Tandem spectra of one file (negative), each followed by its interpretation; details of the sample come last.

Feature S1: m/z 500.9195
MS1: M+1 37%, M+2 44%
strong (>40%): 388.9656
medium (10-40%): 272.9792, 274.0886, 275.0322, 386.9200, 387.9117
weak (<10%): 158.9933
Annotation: Reads as inorganic or metal-containing ion. (p = 0.65). Retention time: 9.4 min. Energy setting: 35.

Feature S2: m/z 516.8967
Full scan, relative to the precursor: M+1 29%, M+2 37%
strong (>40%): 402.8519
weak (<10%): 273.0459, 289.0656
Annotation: Reads as inorganic or metal-containing ion. This scan alone may not settle the call. (p = 0.78). Retention time: 9.3 min. Energy setting: 35.

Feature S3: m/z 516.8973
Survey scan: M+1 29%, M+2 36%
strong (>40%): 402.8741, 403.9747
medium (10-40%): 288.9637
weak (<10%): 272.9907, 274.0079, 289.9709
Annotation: Reads as inorganic or metal-containing ion. This scan alone may not settle the call. (p = 0.78). Retention time: 9.4 min. Energy setting: 35.

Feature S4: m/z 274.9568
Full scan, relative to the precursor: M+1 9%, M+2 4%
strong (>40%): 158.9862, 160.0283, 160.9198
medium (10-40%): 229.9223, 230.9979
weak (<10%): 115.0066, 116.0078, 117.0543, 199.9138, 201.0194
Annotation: Reads as inorganic or metal-containing ion. This scan alone may not settle the call. (p = 0.78). Retention time: 9.4 min. Energy setting: 35.

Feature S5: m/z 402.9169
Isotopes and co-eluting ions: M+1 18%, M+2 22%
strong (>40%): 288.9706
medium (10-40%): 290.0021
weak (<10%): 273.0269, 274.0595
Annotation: Reads as inorganic or metal-containing ion. This scan alone may not settle the call. (p = 0.78). Retention time: 9.5 min. Energy setting: 35.

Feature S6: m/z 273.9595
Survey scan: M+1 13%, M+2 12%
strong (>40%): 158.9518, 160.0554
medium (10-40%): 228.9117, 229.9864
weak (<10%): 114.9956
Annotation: Reads as inorganic or metal-containing ion. This scan alone may not settle the call. (p = 0.78). Retention time: 9.5 min. Energy setting: 35.

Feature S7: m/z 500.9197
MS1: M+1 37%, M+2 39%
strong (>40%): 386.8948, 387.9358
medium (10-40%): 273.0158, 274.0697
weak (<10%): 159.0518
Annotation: Reads as inorganic or metal-containing ion. This scan alone may not settle the call. (p = 0.78). Retention time: 9.5 min. Energy setting: 35.

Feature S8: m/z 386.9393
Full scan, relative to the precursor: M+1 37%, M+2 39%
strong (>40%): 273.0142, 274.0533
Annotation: Reads as inorganic or metal-containing ion. This scan alone may not settle the call. (p = 0.78). Retention time: 9.5 min. Energy setting: 35.

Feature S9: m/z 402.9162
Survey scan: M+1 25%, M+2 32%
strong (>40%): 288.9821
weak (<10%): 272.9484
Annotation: Reads as inorganic or metal-containing ion. This scan alone may not settle the call. (p = 0.78). Retention time: 9.2 min. Energy setting: 35.

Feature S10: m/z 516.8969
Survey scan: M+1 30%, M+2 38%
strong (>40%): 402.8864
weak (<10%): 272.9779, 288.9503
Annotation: Reads as inorganic or metal-containing ion. (p = 0.65). Retention time: 9.3 min. Energy setting: 35.

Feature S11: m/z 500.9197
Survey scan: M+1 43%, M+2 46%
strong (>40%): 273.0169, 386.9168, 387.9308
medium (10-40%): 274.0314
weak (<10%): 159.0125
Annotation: Reads as inorganic or metal-containing ion. (p = 0.80). Retention time: 9.5 min. Energy setting: 35.

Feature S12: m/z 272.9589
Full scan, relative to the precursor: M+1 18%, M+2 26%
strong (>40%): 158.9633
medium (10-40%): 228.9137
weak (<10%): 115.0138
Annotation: Reads as inorganic or metal-containing ion. (p = 0.65). Retention time: 9.3 min. Energy setting: 35.

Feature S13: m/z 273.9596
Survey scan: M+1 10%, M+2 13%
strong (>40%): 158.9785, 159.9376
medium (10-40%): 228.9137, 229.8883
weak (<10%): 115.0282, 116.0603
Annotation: Reads as inorganic or metal-containing ion. (p = 0.65). Retention time: 9.5 min. Energy setting: 35.

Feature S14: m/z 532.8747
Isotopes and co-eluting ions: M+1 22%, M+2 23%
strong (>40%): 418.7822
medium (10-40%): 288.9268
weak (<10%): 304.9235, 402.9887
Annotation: Reads as inorganic or metal-containing ion. (p = 0.65). Retention time: 9.4 min. Energy setting: 35.

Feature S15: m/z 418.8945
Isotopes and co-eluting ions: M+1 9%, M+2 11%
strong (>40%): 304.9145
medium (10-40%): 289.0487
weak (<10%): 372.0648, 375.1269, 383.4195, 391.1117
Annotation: Reads as inorganic or metal-containing ion. This scan alone may not settle the call. (p = 0.78). Retention time: 9.5 min. Energy setting: 35.

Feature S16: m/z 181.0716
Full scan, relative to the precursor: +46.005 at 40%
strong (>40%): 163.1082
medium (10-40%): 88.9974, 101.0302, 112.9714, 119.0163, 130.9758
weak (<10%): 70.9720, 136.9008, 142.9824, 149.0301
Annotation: Best ion formula, uncertain: C6H13O6-. This scan alone may not settle the call. Some main peaks are unassigned, so the spectrum may be mixed. Retention time: 9.2 min. Energy setting: 35.

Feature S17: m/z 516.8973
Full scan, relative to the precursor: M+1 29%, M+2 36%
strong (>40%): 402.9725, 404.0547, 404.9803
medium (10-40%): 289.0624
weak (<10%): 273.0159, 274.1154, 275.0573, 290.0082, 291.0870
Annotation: Reads as inorganic or metal-containing ion. This scan alone may not settle the call. (p = 0.78). Retention time: 9.4 min. Energy setting: 35.

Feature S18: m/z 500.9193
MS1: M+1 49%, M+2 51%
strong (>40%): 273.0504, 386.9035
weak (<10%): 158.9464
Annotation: Reads as inorganic or metal-containing ion. This scan alone may not settle the call. (p = 0.78). Retention time: 9.3 min. Energy setting: 35.

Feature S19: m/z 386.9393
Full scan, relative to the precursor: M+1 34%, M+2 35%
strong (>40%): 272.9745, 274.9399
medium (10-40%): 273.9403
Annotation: Reads as inorganic or metal-containing ion. (p = 0.65). Retention time: 9.6 min. Energy setting: 35.

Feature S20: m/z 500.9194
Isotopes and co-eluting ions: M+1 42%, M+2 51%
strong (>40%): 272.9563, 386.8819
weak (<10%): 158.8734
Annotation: Reads as inorganic or metal-containing ion. This scan alone may not settle the call. (p = 0.78). Retention time: 9.4 min. Energy setting: 35.

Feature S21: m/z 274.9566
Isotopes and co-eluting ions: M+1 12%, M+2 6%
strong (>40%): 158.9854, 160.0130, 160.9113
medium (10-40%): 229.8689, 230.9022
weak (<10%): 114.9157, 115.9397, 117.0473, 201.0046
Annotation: Reads as inorganic or metal-containing ion. (p = 0.65). Retention time: 9.4 min. Energy setting: 35.

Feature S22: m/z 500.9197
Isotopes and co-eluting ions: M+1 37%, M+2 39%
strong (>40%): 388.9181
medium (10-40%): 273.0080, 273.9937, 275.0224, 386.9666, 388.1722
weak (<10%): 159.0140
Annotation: Reads as inorganic or metal-containing ion. This scan alone may not settle the call. (p = 0.78). Retention time: 9.5 min. Energy setting: 35.

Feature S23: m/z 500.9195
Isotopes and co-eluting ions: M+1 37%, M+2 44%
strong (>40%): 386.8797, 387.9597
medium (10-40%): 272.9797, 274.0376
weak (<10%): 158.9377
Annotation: Reads as inorganic or metal-containing ion. (p = 0.65). Retention time: 9.5 min. Energy setting: 35.

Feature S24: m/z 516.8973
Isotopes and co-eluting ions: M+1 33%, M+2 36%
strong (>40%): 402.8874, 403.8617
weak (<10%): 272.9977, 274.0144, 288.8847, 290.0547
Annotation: Reads as inorganic or metal-containing ion. (p = 0.65). Retention time: 9.4 min. Energy setting: 35.

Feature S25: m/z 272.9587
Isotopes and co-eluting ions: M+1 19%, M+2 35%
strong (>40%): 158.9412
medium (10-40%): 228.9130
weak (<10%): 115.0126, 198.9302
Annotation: Reads as inorganic or metal-containing ion. (p = 0.65). Retention time: 9.2 min. Energy setting: 35.

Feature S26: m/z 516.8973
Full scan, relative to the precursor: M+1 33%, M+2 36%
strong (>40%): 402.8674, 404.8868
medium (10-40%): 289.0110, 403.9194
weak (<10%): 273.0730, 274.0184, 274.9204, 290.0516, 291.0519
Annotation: Reads as inorganic or metal-containing ion. (p = 0.65). Retention time: 9.4 min. Energy setting: 35.

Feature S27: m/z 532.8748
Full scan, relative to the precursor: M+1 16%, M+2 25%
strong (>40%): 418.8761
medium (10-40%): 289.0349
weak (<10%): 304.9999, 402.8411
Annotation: Reads as inorganic or metal-containing ion. This scan alone may not settle the call. (p = 0.78). Retention time: 9.4 min. Energy setting: 35.

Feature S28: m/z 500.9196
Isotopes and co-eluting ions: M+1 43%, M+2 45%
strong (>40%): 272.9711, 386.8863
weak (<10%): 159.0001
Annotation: Reads as inorganic or metal-containing ion. This scan alone may not settle the call. (p = 0.78). Retention time: 9.4 min. Energy setting: 35.

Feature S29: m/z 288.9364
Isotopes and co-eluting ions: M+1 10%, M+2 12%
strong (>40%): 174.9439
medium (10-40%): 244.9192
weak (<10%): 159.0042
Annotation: Reads as inorganic or metal-containing ion. (p = 0.65). Retention time: 9.2 min. Energy setting: 35.

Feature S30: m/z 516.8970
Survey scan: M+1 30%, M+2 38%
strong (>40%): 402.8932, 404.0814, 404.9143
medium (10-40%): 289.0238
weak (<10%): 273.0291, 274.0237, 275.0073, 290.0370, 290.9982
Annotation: Reads as inorganic or metal-containing ion. This scan alone may not settle the call. (p = 0.78). Retention time: 9.3 min. Energy setting: 35.

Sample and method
Listed for the study as a whole: Petroselinum crispum, blank sample
Mass spectrometer: LTQ-FT (Thermo Fisher Scientific)
Sample: tissue: shoot; organism: Petroselinum crispum; treatment: greenhouse grown; cultivar: Paramount
Data set: LC-MS analysis of parsley
